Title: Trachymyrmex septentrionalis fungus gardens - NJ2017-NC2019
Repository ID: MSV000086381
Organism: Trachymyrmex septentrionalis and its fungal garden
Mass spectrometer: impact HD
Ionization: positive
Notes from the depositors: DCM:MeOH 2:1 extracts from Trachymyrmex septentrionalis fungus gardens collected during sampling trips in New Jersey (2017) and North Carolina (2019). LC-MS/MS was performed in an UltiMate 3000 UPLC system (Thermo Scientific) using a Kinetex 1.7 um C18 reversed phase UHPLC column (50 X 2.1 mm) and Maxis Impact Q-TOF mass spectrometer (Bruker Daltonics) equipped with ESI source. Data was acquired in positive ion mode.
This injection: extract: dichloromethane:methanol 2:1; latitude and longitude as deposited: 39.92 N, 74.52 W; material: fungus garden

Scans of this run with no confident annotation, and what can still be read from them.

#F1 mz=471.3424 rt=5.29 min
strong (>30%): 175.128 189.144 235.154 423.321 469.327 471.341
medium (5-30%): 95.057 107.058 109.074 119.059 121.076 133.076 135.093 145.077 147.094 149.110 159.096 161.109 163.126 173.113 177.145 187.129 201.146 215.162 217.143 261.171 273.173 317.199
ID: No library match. No confident formula. Fragments with one fitting formula: 121.076 C7H9N2+.

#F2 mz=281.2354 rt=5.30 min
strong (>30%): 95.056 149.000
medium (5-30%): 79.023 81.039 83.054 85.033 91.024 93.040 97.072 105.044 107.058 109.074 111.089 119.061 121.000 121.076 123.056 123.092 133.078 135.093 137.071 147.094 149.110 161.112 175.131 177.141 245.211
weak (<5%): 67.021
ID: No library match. No confident formula. Fragments with one fitting formula: 137.071 C7H9N2O+, 123.092 C7H11N2+, 123.056 C6H7N2O+.

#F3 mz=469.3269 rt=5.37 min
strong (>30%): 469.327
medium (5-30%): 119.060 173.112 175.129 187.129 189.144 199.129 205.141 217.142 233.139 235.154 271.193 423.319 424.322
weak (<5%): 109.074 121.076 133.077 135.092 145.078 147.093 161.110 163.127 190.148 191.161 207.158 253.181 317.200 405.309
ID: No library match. No confident formula. Mass differences fit CH2O2 to 423.319, CH2O2 + H2O to 405.309. Fragments with one fitting formula: 121.076 C7H9N2+.

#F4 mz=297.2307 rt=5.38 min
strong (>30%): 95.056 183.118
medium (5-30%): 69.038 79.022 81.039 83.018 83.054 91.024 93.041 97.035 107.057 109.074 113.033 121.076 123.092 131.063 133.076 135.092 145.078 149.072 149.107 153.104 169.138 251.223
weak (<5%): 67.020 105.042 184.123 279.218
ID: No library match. No confident formula. Fragments with one fitting formula: 149.107 C9H13N2+, 123.092 C7H11N2+, 121.076 C7H9N2+.

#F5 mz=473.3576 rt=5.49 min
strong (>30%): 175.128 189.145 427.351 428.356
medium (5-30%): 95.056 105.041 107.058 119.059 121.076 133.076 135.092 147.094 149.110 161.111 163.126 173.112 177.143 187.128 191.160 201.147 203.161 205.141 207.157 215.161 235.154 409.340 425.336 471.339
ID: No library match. No confident formula. Mass differences fit CH2O2 to 427.351.

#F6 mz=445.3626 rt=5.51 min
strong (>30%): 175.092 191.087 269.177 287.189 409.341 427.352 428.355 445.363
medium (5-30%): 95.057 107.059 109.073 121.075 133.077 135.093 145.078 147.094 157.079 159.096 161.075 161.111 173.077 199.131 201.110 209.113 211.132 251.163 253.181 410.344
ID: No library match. No confident formula. Mass differences fit H2O to 427.352, 2 H2O to 409.341.

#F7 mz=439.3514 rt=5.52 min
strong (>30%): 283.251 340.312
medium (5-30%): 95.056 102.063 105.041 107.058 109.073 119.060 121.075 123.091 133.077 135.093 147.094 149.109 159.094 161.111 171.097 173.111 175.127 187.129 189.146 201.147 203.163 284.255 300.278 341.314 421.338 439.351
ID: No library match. No confident formula. Fragments with one fitting formula: 123.091 C7H11N2+, 119.060 C7H7N2+.

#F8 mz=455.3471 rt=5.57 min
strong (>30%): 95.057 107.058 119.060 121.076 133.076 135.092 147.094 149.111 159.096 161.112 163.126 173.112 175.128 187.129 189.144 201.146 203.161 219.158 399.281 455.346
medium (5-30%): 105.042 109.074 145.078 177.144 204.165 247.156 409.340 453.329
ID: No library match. No confident formula. Mass differences fit CH2O2 to 409.340. Fragments with one fitting formula: 121.076 C7H9N2+, 119.060 C7H7N2+.

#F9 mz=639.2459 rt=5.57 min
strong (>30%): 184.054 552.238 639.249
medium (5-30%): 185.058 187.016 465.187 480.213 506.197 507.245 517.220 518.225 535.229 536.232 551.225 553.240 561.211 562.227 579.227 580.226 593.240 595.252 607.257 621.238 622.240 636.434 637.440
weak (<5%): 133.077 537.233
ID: C35H35N4O8+; most likely C35H34N4O8 as [M+H]+. No structure assigned.

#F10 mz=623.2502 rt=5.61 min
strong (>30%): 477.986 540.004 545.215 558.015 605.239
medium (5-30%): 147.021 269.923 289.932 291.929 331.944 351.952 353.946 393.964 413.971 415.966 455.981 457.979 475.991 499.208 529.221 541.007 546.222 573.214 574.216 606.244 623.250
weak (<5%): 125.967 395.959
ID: Tentative composition C35H35N4O7+. This scan alone may not settle the call.

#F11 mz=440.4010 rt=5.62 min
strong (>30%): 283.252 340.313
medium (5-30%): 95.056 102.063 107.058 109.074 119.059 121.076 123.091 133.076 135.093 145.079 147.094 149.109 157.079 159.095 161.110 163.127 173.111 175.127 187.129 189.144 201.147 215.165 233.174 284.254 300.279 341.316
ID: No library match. No confident formula. Fragments with one fitting formula: 123.091 C7H11N2+, 121.076 C7H9N2+.

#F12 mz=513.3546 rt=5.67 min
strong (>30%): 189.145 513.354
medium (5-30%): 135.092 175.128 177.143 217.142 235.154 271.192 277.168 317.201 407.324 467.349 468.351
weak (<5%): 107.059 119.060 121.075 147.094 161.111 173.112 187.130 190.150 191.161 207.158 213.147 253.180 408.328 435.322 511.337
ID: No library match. No confident formula. Mass differences fit CH2O2 to 467.349. Fragments with one fitting formula: 119.060 C7H7N2+.

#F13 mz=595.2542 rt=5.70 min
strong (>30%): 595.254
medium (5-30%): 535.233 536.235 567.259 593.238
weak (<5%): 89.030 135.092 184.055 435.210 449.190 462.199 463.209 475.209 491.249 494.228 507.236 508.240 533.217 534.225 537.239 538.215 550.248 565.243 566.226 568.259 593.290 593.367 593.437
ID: Tentative composition C31H40NaO10+. This scan alone may not settle the call.
Peaks:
  595.254: C31H40NaO10+ precursor
  535.233: C31H35O8+ loss of H5NaO2
  507.236: C28H36NaO7+ loss of C3H4O3
  463.209: C26H32NaO6+ loss of C5H8O4

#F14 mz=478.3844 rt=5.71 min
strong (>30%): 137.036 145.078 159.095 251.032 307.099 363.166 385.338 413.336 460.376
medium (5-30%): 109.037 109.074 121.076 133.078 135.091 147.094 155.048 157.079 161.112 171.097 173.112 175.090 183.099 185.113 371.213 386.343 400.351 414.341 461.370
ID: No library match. No confident formula. Fragments with one fitting formula: 135.091 C8H11N2+, 121.076 C7H9N2+.

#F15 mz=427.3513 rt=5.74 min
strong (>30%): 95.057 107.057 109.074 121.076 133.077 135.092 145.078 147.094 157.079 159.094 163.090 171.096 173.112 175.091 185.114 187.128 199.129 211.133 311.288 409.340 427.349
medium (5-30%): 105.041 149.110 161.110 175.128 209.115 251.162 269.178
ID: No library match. No confident formula. Mass differences fit H2O to 409.340. Fragments with one fitting formula: 135.092 C8H11N2+, 121.076 C7H9N2+.

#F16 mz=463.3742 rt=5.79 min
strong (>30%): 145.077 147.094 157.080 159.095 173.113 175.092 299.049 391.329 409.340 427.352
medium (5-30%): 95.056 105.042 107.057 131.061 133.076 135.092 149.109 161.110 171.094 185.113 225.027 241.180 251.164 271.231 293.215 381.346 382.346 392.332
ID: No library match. No confident formula. Mass differences fit 2 H2O to 427.352. Fragments with one fitting formula: 135.092 C8H11N2+, 131.061 C8H7N2+.

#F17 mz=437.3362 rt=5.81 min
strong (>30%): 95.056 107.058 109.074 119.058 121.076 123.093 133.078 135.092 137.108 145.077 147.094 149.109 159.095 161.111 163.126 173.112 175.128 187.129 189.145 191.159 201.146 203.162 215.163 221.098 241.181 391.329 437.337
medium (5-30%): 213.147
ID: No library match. No confident formula. Mass differences fit CH2O2 to 391.329. Fragments with one fitting formula: 135.092 C8H11N2+.

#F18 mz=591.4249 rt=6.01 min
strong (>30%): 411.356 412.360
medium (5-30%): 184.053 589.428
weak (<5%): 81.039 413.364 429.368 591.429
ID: Tentative composition C35H59O7+. This scan alone may not settle the call. Some main peaks are unassigned, so the spectrum may be mixed.

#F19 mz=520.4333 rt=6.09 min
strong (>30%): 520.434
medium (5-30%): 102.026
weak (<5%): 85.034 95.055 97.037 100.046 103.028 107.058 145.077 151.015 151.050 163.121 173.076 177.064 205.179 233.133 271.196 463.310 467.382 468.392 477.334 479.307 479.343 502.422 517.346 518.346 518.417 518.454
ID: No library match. No confident formula. Mass differences fit H2O to 502.422.
